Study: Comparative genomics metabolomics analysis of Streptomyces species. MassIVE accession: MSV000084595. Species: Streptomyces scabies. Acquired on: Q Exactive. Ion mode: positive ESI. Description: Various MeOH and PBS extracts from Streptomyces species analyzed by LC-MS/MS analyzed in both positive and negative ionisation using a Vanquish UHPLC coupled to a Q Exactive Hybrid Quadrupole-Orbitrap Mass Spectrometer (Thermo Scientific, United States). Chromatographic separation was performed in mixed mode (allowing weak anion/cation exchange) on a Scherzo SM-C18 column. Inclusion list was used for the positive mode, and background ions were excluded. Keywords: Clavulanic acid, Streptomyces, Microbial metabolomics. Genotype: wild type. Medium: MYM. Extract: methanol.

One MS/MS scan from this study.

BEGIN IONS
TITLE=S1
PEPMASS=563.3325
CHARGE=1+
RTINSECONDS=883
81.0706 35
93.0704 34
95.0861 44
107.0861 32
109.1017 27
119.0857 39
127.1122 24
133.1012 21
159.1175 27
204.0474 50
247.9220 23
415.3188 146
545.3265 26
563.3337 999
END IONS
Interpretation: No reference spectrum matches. No formula scored well. By mass alone: 159.1175 C12H15+, 133.1012 C10H13+, 127.1122 C8H15O+, 119.0857 C9H11+, 109.1017 C8H13+, 107.0861 C8H11+, 95.0861 C7H11+, 93.0704 C7H9+.
